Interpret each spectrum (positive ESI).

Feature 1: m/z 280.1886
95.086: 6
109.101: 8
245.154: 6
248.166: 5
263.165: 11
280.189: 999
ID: The ion is C14H27NNaO3+. Another ion of the same compound would help confirm this. It comes off at 9.2 min.

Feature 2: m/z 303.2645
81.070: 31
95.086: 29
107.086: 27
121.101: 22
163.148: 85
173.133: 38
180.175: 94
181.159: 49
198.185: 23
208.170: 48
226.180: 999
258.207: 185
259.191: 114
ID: Ion formula probably C16H35N2O3+. Estimated probability 0.60. It comes off at 9.2 min.
Peak assignments: 258.207 = C14H28NO3+ loss of C2H7N; 226.180 = C13H24NO2+ loss of C3H11NO; 208.170 = C13H22NO+ loss of C3H13NO2; 163.148 = C12H19+ loss of C4H16N2O3

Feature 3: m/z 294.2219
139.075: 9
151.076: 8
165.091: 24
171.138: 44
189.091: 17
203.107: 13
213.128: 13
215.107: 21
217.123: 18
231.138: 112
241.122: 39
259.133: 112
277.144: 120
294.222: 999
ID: Not annotated. It comes off at 9.2 min.

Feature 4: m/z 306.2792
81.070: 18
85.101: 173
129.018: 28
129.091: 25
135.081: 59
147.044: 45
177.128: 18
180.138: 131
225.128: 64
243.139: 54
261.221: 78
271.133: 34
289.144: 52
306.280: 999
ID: Likely formula C20H35NO ([M+H]+, ion C20H36NO+). Estimated probability 0.70. It comes off at 9.3 min.
Peak assignments: 306.280 = precursor; 261.221 = C18H29O+ loss of C2H7N; 180.138 = C11H18NO+ loss of C9H18; 177.128 = C12H17O+ loss of C8H19N; 135.081 = C9H11O+ loss of C11H25N; 85.101 = C6H13+; 81.070 = C6H9+

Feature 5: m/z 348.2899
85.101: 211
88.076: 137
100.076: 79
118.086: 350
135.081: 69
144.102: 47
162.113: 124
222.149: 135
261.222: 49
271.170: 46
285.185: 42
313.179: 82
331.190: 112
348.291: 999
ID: Ion formula probably C22H38NO2+. Estimated probability 0.79. It comes off at 9.3 min.
Peak assignments: 348.291 = precursor; 261.222 = C18H29O+ loss of C4H9NO; 222.149 = C13H20NO2+ loss of C9H18; 144.102 = C7H14NO2+; 135.081 = C9H11O+; 118.086 = C5H12NO2+; 100.076 = C5H10NO+; 88.076 = C4H10NO+; 85.101 = C6H13+

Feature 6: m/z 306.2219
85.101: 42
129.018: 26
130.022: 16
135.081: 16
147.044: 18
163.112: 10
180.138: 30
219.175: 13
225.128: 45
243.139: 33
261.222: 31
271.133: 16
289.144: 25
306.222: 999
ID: Small ions: 85.101 C6H13+. It comes off at 9.3 min.

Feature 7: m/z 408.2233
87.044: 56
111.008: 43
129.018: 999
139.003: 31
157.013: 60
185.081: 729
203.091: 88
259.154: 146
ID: Tentatively CCCCOC(=O)CC(O)(CC(=O)OCC(=O)OCC)C(=O)OCCCC or a related isomer (C18H30O9, [M+NH4]+). Estimated probability 0.51. It comes off at 9.4 min.
Ranked candidates for C18H30O9 [M+NH4]+: CCCCOC(=O)CC(O)(CC(=O)OCC(=O)OCC)C(=O)OCCCC 0.09; CCCCOC(=O)CC(O)(CC(=O)OCCCC)C(=O)OCC(=O)OCC 0.07; CCCCOC(=O)CC(O)(CC(=O)OCCCC(=O)O)C(=O)OCCCC (in silico) 0.06; CCCCOC(=O)CC(CC(=O)OCCCC)(OC(=O)OCC)C(=O)OC 0.04; not listed 0.74
Peak assignments: 259.154 = C13H23O5+ loss of C5H11NO4; 203.091 = C9H15O5+; 185.081 = C9H13O4+; 157.013 = C6H5O5+; 129.018 = C5H5O4+; 111.008 = C5H3O3+; 87.044 = C4H7O2+

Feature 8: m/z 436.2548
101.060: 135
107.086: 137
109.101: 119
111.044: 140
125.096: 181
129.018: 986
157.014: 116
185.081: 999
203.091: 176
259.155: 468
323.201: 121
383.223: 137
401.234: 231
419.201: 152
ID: Tentatively CCCCOC(=O)COC(=O)CC(O)(CC(=O)OCCCC)C(=O)OCCCC or a related isomer (C20H34O9, [M+NH4]+). Class: Carboxylic acids and derivatives. Estimated probability 0.51. It comes off at 9.4 min.
Ranked candidates for C20H34O9 [M+NH4]+: CCCCOC(=O)COC(=O)CC(O)(CC(=O)OCCCC)C(=O)OCCCC 0.14; CCCCOC(=O)COC(=O)C(O)(CC(=O)OCCCC)CC(=O)OCCCC 0.06; not listed 0.80
Peak assignments: 259.155 = C13H23O5+ loss of C7H15NO4; 203.091 = C9H15O5+; 185.081 = C9H13O4+; 157.014 = C6H5O5+; 129.018 = C5H5O4+; 125.096 = C8H13O+; 111.044 = C6H7O2+; 109.101 = C8H13+; 107.086 = C8H11+; 101.060 = C5H9O2+

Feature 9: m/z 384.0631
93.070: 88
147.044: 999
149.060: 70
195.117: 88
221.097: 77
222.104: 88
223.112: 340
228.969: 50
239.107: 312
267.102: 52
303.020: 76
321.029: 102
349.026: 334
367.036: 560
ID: Mass differences fit NH3 to 367.036, H2O + NH3 to 349.026. Formula candidates: C19H15NO6P+ (88% of fragment height). If C19H15NO6P+: fragments: 367.036 C19H12O6P+, 349.026 C19H10O5P+, 267.102 C17H15O3+, 239.107 C16H15O2+, 223.112 C16H15O+, 221.097 C16H13O+, 149.060 C9H9O2+, 147.044 C9H7O2+, 93.070 C7H9+. It comes off at 9.4 min.

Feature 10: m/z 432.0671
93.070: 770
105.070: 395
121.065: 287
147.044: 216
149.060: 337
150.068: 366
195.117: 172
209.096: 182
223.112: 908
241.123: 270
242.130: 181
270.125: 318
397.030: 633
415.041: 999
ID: Ion formula probably C18H19BrN5O3+. Estimated probability 0.65. It comes off at 9.5 min.
Peak assignments: 415.041 = C18H16BrN4O3+ loss of NH3; 397.030 = C18H14BrN4O2+ loss of H2O + NH3; 209.096 = C15H13O+; 195.117 = C15H15+; 150.068 = C9H10O2+•; 149.060 = C9H9O2+; 147.044 = C9H7O2+; 121.065 = C8H9O+; 105.070 = C8H9+; 93.070 = C7H9+

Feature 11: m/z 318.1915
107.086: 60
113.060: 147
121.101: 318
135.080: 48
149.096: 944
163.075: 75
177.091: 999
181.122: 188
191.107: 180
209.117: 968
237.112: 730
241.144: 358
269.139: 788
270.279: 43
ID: Likely formula C15H24O6 ([M+NH4]+, ion C15H28NO6+). Estimated probability 1.00. It comes off at 9.5 min.
Peak assignments: 269.139 = C14H21O5+ loss of CH7NO; 241.144 = C13H21O4+ loss of C2H7NO2; 237.112 = C13H17O4+ loss of C2H11NO2; 209.117 = C12H17O3+ loss of C3H11NO3; 191.107 = C12H15O2+ loss of C3H13NO4; 181.122 = C11H17O2+ loss of C4H11NO4; 163.075 = C10H11O2+ loss of C5H17NO4; 149.096 = C10H13O+ loss of C5H15NO5; 135.080 = C9H11O+ loss of C6H17NO5; 121.101 = C9H13+ loss of C6H15NO6; 113.060 = C6H9O2+; 107.086 = C8H11+

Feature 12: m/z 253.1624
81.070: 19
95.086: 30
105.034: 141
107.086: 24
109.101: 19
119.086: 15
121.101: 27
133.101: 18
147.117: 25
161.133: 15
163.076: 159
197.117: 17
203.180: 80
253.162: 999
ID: Small ions: 161.133 C12H17+, 147.117 C11H15+, 133.101 C10H13+, 121.101 C9H13+, 119.086 C9H11+, 109.101 C8H13+, 107.086 C8H11+, 95.086 C7H11+, 81.070 C6H9+. It comes off at 9.5 min.

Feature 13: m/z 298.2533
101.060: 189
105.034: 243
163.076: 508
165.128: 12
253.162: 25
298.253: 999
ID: Ion formula probably C21H32N+. May be an in-source fragment. It comes off at 9.6 min.

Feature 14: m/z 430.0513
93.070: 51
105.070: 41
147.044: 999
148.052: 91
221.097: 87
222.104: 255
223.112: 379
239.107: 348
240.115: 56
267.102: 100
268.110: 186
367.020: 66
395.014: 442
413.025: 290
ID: Mass differences fit NH3 to 413.025, H2O + NH3 to 395.014. Small ions: 93.070 C7H9+. It comes off at 9.6 min.

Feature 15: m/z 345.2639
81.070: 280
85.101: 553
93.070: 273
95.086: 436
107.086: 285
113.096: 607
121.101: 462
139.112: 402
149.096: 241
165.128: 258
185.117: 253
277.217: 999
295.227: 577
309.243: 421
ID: Tentatively the lipid FA 18:1;O3 methyl ester (C19H36O5, [M+H]+). Estimated probability 0.54. It comes off at 9.7 min.
Peak assignments: 309.243 = C19H33O3+ loss of 2 H2O; 295.227 = C18H31O3+ loss of CH6O2; 277.217 = C18H29O2+ loss of CH8O3; 185.117 = C10H17O3+ loss of C9H20O2; 165.128 = C11H17O+ loss of C8H20O4; 149.096 = C10H13O+ loss of C9H24O4; 139.112 = C9H15O+; 121.101 = C9H13+; 113.096 = C7H13O+; 107.086 = C8H11+; 95.086 = C7H11+; 93.070 = C7H9+; 85.101 = C6H13+; 81.070 = C6H9+

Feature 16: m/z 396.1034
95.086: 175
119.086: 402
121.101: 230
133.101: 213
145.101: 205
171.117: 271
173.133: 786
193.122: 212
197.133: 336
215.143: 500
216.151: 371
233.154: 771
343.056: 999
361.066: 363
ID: Mass differences fit H2O + NH3 to 361.066. Small ions: 173.133 C13H17+, 171.117 C13H15+, 145.101 C11H13+, 133.101 C10H13+, 121.101 C9H13+, 119.086 C9H11+, 95.086 C7H11+. It comes off at 9.8 min.

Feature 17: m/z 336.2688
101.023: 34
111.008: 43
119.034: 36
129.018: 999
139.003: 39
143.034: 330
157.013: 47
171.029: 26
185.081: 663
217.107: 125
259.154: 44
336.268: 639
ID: Small ions: 129.018 C5H5O4+. It comes off at 9.8 min.

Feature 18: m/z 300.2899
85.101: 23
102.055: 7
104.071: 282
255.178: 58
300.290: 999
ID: Likely formula C18H37NO2 ([M+H]+, ion C18H38NO2+). Estimated probability 0.81. It comes off at 9.9 min.
Ranked candidates: carboxymethyl-dimethyl-tetradecylazanium, CCCCCCCCCCCCCC[N+](C)(C)CC(=O)O as [M]+ 0.04; tetradecyl 4-aminobutanoate, CCCCCCCCCCCCCCOC(=O)CCCN as [M+H]+ 0.03; laurcetium, CCCCCCCCCCCC[N+](C)(C)CC(=O)OCC as [M]+ 0.03; not listed 0.90
Peak assignments: 300.290 = precursor; 104.071 = C4H10NO2+ loss of C14H28; 85.101 = C6H13+

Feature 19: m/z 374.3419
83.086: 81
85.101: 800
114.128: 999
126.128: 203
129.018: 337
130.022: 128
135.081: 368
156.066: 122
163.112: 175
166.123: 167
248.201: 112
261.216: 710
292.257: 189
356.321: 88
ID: Likely formula C25H43NO ([M+H]+, ion C25H44NO+). Estimated probability 0.84. It comes off at 9.9 min.
Peak assignments: 248.201 = C16H26NO+ loss of C9H18; 166.123 = C10H16NO+; 163.112 = C11H15O+; 135.081 = C9H11O+; 126.128 = C8H16N+; 114.128 = C7H16N+; 85.101 = C6H13+; 83.086 = C6H11+

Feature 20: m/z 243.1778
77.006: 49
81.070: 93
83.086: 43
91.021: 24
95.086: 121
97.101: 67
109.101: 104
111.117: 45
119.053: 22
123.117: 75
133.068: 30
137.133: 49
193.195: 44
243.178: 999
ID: Likely formula C14H26OS ([M+H]+, ion C14H27OS+). Estimated probability 0.79. It comes off at 9.9 min.
Peak assignments: 243.178 = precursor; 193.195 = C14H25+ loss of H2OS; 137.133 = C10H17+ loss of C4H10OS; 133.068 = C6H13OS+ loss of C8H14; 123.117 = C9H15+ loss of C5H12OS; 119.053 = C5H11OS+ loss of C9H16; 111.117 = C8H15+ loss of C6H12OS; 109.101 = C8H13+ loss of C6H14OS; 97.101 = C7H13+ loss of C7H14OS; 95.086 = C7H11+ loss of C7H16OS; 91.021 = C3H7OS+ loss of C11H20; 83.086 = C6H11+ loss of C8H16OS; 81.070 = C6H9+ loss of C8H18OS; 77.006 = C2H5OS+ loss of C12H22

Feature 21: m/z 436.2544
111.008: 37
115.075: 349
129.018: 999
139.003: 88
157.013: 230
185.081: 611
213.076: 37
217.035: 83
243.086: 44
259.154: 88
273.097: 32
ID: Tentatively CCCCOC(=O)COC(=O)CC(O)(CC(=O)OCCCC)C(=O)OCCCC or a related isomer (C20H34O9, [M+NH4]+). Class: Carboxylic acids and derivatives. Estimated probability 0.52. It comes off at 10.0 min.
Peak assignments: 259.154 = C13H23O5+ loss of C7H15NO4; 217.035 = C8H9O7+; 185.081 = C9H13O4+; 157.013 = C6H5O5+; 129.018 = C5H5O4+; 115.075 = C6H11O2+

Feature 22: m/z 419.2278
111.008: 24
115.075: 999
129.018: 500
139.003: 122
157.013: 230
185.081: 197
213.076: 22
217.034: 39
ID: Tentatively CCCCOC(=O)COC(=O)CC(O)(CC(=O)OCCCC)C(=O)OCCCC or a related isomer (C20H34O9, [M+H]+). Estimated probability 0.51. It comes off at 10.1 min.
Peak assignments: 185.081 = C9H13O4+; 157.013 = C6H5O5+; 129.018 = C5H5O4+; 115.075 = C6H11O2+

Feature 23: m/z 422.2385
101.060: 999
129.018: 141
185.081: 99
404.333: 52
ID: Likely formula C19H32O9 ([M+NH4]+, ion C19H36NO9+). Class: Carboxylic acids and derivatives. Estimated probability 0.78. It comes off at 10.1 min.
Peak assignments: 185.081 = C9H13O4+; 129.018 = C5H5O4+; 101.060 = C5H9O2+

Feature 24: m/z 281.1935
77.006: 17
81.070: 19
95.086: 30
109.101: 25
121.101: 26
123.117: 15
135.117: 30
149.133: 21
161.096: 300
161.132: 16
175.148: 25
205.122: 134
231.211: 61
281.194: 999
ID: Small ions: 161.132 C12H17+, 149.133 C11H17+, 135.117 C10H15+, 123.117 C9H15+, 121.101 C9H13+, 109.101 C8H13+, 95.086 C7H11+, 81.070 C6H9+. It comes off at 10.1 min.

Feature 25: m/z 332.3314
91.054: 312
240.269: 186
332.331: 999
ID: Tentatively Benzyl-dimethyl-tetradecylammonium, CCCCCCCCCCCCCC[N+](C)(C)Cc1ccccc1 or a related isomer (C23H42N, [M]+). Estimated probability 0.64. It comes off at 10.1 min.
Ranked candidates for C23H42N [M]+: Benzyl-dimethyl-tetradecylammonium, CCCCCCCCCCCCCC[N+](C)(C)Cc1ccccc1 0.32; not listed 0.68
Peak assignments: 332.331 = precursor; 240.269 = C16H34N+ loss of C7H8; 91.054 = C7H7+

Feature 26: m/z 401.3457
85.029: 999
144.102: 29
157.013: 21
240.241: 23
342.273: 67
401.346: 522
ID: Ion formula probably C23H46NO4+. What was isolated is the M+1 isotope of that ion. Estimated probability 0.82. It comes off at 10.2 min.

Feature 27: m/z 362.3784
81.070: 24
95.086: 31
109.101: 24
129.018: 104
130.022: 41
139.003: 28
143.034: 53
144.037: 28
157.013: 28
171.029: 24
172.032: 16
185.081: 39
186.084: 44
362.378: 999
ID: Small ions: 157.013 C6H5O5+, 143.034 C6H7O4+, 129.018 C5H5O4+, 109.101 C8H13+, 95.086 C7H11+, 81.070 C6H9+. It comes off at 10.3 min.

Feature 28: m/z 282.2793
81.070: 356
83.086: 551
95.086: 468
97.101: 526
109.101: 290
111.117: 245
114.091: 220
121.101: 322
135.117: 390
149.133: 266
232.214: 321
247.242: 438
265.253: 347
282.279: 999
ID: Tentatively the lipid FA 18:1 amide (C18H35NO, [M+H]+). Estimated probability 0.63. It comes off at 10.4 min.
Peak assignments: 282.279 = precursor; 265.253 = C18H33O+ loss of NH3; 247.242 = C18H31+ loss of H2O + NH3; 149.133 = C11H17+ loss of C7H19NO; 135.117 = C10H15+ loss of C8H21NO; 121.101 = C9H13+ loss of C9H23NO; 114.091 = C6H12NO+ loss of C12H24; 111.117 = C8H15+ loss of C10H21NO; 109.101 = C8H13+ loss of C10H23NO; 97.101 = C7H13+ loss of C11H23NO; 95.086 = C7H11+ loss of C11H25NO; 83.086 = C6H11+ loss of C12H25NO; 81.070 = C6H9+

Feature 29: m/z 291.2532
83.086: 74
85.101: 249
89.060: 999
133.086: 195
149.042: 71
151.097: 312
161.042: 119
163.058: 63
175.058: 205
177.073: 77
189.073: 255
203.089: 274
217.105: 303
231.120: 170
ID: Tentatively 2-[2-(2-decoxyethoxy)ethoxy]ethanol, CCCCCCCCCCOCCOCCOCCO or a related isomer (C16H34O4, [M+H]+). Class: Organooxygen compounds. Estimated probability 0.54. It comes off at 10.5 min.
Ranked candidates for C16H34O4 [M+H]+: 2-[2-(2-decoxyethoxy)ethoxy]ethanol, CCCCCCCCCCOCCOCCOCCO 0.54; 2-[2-[2-(8-methylnonoxy)ethoxy]ethoxy]ethanol, CC(C)CCCCCCCOCCOCCOCCO 0.07; 2-[2-[2-(3-methylnonoxy)ethoxy]ethoxy]ethanol, CCCCCCC(C)CCOCCOCCOCCO 0.03; 2-[2-[2-(7-methylnonoxy)ethoxy]ethoxy]ethanol, CCC(C)CCCCCCOCCOCCOCCO 0.03; not listed 0.33
Peak assignments: 151.097 = C6H15O4+ loss of C10H20; 85.101 = C6H13+; 83.086 = C6H11+

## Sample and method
Source given for the study: environmental samples
Instrument: Q Exactive
Study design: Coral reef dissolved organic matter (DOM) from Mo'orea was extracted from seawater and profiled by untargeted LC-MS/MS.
Setting: coral reef, Mo'orea
Material: seawater DOM (PPL extract)
Method: Q Exactive LC-MS/MS, PPL extract
Project: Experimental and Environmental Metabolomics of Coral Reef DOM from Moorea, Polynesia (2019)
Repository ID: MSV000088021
